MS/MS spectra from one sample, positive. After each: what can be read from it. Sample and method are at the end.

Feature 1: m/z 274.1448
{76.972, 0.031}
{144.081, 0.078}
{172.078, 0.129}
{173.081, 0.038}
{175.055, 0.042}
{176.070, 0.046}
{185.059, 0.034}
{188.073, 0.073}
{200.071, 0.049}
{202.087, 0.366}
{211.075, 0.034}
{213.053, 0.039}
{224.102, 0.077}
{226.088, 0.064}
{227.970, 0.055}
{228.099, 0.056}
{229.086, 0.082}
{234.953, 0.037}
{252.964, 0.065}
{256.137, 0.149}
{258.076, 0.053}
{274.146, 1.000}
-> Tentative composition C16H20NO3+. tR 283 s.
Candidates, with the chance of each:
- 0.10 Edulinine, COc1c(CC(O)C(C)(C)O)c(=O)n(C)c2ccccc12 as [M+H-H2O]+
- 0.05 C=C(C)C(O)Cc1c(OC)c2ccccc2n(C)c1=O as [M+H]+
- 0.04 Orijanone, COc1c(CC(=O)C(C)C)c(=O)n(C)c2ccccc12 as [M+H]+
- 0.81 not listed
Peak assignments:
- 274.146: C16H20NO3+ precursor
- 229.086: C14H13O3+ (C2H7N lost)
- 226.088: C14H12NO2+ (C2H8O lost)
- 211.075: C14H11O2+ (C2H9NO lost)
- 202.087: C12H12NO2+ (C4H8O lost)
- 200.071: C12H10NO2+ (C4H10O lost)
- 188.073: C11H10NO2+ (C5H10O lost)
- 185.059: C12H9O2+ (C4H11NO lost)
- 176.070: C10H10NO2+ (C6H10O lost)
- 172.078: C11H10NO+
- 144.081: C10H10N+

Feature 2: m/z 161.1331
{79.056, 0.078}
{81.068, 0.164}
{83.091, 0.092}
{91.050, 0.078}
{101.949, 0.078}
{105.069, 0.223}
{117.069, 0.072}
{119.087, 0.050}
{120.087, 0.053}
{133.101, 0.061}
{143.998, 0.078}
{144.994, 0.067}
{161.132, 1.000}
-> Composition C12H17+; not identified further. A better scan would help confirm this. tR 304 s.

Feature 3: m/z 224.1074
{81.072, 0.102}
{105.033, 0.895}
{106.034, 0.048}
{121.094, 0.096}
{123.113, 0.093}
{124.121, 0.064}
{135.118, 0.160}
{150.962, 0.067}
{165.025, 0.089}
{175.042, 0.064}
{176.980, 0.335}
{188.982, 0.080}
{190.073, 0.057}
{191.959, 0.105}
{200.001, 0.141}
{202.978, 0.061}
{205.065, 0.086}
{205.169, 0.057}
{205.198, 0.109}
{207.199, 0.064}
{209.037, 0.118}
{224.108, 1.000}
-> Composition C15H14NO+; not identified further. A better scan would help confirm this. tR 284 s.

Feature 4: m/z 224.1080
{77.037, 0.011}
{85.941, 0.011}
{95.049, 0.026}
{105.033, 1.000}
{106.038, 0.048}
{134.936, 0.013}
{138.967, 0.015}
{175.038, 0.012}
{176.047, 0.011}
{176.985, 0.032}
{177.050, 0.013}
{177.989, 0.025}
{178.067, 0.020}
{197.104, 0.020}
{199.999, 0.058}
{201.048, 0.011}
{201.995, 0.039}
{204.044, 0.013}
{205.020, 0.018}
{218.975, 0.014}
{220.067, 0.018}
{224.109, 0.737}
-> Composition C15H14NO+; not identified further. A better scan would help confirm this. tR 282 s.
Peak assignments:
- 224.109: C15H14NO+ precursor
- 105.033: C7H5O+

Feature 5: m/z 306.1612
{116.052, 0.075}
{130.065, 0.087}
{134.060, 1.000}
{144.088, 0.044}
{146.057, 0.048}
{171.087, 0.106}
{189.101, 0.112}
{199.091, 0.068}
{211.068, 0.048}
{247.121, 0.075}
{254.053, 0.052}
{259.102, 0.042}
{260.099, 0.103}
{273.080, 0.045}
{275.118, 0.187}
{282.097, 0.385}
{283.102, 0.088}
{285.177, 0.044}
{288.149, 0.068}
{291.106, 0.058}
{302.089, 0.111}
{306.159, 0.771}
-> C19H20N3O+; most likely C19H19N3O as [M+H]+. No structure assigned. A better scan would help confirm this. tR 288 s.
Peak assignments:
- 306.159: C19H20N3O+ precursor
- 288.149: C19H18N3+ (H2O lost)
- 275.118: C18H15N2O+ (CH5N lost)
- 247.121: C17H15N2+ (C2H5NO lost)
- 189.101: C11H13N2O+
- 134.060: C8H8NO+
- 130.065: C9H8N+

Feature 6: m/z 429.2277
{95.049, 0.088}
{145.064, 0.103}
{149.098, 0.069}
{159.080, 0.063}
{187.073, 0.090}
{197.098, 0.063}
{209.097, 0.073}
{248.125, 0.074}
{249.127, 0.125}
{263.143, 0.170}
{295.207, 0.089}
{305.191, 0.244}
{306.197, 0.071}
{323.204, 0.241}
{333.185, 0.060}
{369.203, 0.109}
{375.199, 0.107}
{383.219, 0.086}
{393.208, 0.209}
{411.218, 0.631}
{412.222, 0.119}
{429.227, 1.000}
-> C25H33O6+; most likely C25H32O6 as [M+H]+. No structure assigned. tR 280 s.
Peak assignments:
- 429.227: C25H33O6+ precursor
- 411.218: C25H31O5+ (H2O lost)
- 393.208: C25H29O4+ (2 H2O lost)
- 375.199: C25H27O3+ (3 H2O lost)
- 333.185: C23H25O2+ (C2H8O4 lost)
- 323.204: C22H27O2+
- 305.191: C22H25O+
- 295.207: C21H27O+
- 263.143: C19H19O+
- 249.127: C18H17O+
- 209.097: C15H13O+
- 197.098: C14H13O+
- 159.080: C11H11O+
- 149.098: C10H13O+
- 95.049: C6H7O+

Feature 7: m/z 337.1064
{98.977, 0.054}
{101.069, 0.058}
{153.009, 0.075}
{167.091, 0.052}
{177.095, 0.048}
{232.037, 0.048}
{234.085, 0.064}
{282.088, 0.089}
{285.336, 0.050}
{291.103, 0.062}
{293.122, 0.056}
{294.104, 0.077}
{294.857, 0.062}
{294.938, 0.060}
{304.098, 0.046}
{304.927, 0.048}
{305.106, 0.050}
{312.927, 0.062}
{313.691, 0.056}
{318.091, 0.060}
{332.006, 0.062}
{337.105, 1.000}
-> Tentative composition C18H18NaO5+. Another ion of the same compound would help confirm this. tR 297 s.

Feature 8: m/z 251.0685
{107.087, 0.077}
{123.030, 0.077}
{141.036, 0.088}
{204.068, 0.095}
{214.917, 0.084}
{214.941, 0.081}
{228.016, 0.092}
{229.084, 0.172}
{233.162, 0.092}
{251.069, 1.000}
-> Composition C14H12NaO3+; not identified further. Another ion of the same compound would help confirm this. tR 284 s.

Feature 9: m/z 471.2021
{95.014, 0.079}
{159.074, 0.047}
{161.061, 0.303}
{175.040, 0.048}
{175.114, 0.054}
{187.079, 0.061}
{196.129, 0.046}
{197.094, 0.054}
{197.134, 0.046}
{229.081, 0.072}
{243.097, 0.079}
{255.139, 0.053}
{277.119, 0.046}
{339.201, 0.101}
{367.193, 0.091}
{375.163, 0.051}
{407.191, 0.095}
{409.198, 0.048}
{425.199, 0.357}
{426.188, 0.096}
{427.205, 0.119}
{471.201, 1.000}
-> Likely Limonin, CC1(C)OC2CC(=O)OCC23C1CC(=O)C1(C)C3CCC2(C)C(c3ccoc3)OC(=O)C3OC321 or a close isomer (C26H30O8, [M+H]+). tR 286 s.
Candidates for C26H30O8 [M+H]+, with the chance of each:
- 0.34 Limonin, CC1(C)OC2CC(=O)OCC23C1CC(=O)C1(C)C3CCC2(C)C(c3ccoc3)OC(=O)C3OC321
- 0.20 CC1(C)OC2CC(=O)OCC23C1CC(=O)C1(C)C3CCC2(C)C(c3ccco3)OC(=O)C3OC321
- 0.08 CC1(O)CC2CC(=O)OCC23C1CC(=O)C1(C)C3CCC2(C)C(c3ccoc3)OC(=O)C3OC321
- 0.05 CC1(C)OC2CCC(=O)OC23C1CC(=O)C1(C)C3CCC2(C)C(c3ccoc3)OC(=O)C3OC321
- 0.03 CC1(C)OC2CC(=O)OCC23C1C(=O)CC1(C)C3CCC2(C)C(c3ccoc3)OC(=O)C3OC321
- 0.30 not listed
Peak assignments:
- 471.201: C26H31O8+ precursor
- 425.199: C25H29O6+ (CH2O2 lost)
- 409.198: C25H29O5+ (CH2O3 lost)
- 375.163: C24H23O4+ (C2H8O4 lost)
- 367.193: C23H27O4+
- 255.139: C17H19O2+
- 197.134: C15H17+
- 175.040: C10H7O3+
- 161.061: C10H9O2+
- 95.014: C5H3O2+

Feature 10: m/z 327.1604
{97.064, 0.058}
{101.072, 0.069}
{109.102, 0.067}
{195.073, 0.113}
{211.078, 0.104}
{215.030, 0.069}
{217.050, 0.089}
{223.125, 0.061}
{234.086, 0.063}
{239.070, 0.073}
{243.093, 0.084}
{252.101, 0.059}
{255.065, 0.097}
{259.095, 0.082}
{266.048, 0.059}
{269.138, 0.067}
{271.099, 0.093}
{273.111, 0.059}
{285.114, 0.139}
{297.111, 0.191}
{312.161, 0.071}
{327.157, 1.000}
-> Tentative composition C20H23O4+. tR 302 s.

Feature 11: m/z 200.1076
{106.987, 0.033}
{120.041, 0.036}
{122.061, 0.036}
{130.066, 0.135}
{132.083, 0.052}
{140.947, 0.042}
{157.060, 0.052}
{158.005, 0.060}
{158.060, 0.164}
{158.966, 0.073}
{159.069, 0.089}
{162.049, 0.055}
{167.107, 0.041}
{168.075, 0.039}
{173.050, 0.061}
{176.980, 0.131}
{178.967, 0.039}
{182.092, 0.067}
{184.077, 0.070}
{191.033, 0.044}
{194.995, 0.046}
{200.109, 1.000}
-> C13H14NO+; most likely C13H13NO as [M+H]+. No structure assigned. tR 286 s.

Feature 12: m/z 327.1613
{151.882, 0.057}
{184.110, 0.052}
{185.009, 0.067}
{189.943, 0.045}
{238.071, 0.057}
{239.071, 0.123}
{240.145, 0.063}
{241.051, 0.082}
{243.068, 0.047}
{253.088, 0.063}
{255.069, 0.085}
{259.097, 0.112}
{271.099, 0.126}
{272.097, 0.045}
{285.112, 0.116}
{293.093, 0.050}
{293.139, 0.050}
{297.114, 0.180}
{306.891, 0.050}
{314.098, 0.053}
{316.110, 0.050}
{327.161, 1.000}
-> Tentative composition C20H23O4+. tR 299 s.

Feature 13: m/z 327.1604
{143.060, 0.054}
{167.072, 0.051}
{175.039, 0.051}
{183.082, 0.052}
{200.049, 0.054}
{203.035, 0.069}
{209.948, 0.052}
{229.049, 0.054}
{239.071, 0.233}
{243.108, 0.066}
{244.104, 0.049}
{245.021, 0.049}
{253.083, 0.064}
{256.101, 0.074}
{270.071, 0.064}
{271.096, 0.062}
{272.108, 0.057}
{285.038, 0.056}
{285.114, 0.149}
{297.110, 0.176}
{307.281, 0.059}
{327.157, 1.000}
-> Tentative composition C20H23O4+. tR 305 s.

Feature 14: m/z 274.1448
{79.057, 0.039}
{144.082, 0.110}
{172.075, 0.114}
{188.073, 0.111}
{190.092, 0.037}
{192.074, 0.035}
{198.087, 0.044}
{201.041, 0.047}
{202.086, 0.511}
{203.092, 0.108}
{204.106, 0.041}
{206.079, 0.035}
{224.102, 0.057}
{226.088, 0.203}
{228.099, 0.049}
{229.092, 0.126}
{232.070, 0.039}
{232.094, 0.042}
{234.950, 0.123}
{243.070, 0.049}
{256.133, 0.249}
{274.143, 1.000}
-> Tentative composition C16H20NO3+. tR 284 s.
Candidates, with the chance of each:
- 0.09 Edulinine, COc1c(CC(O)C(C)(C)O)c(=O)n(C)c2ccccc12 as [M+H-H2O]+
- 0.05 Orijanone, COc1c(CC(=O)C(C)C)c(=O)n(C)c2ccccc12 as [M+H]+
- 0.86 not listed
Peak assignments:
- 274.143: C16H20NO3+ precursor
- 256.133: C16H18NO2+ (H2O lost)
- 226.088: C14H12NO2+ (C2H8O lost)
- 202.086: C12H12NO2+ (C4H8O lost)
- 172.075: C11H10NO+
- 144.082: C10H10N+

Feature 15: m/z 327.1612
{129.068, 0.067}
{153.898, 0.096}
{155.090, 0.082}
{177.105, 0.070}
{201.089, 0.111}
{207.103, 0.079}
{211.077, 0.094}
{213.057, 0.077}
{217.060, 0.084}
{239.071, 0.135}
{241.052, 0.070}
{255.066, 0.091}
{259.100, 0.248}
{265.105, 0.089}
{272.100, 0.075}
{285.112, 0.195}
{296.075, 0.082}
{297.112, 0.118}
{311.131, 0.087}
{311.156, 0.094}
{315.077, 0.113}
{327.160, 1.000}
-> Composition C20H23O4+; not identified further. A better scan would help confirm this. tR 298 s.

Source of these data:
Organism or sample type: Citrus sinensis
Mass spectrometer: maXis 4G
Preparation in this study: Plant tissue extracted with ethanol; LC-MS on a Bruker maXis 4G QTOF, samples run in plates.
Hlb disease rating: 3
Material: Roots
Genotype: rootstock: Swingle
Strain: Hamlin
Dataset: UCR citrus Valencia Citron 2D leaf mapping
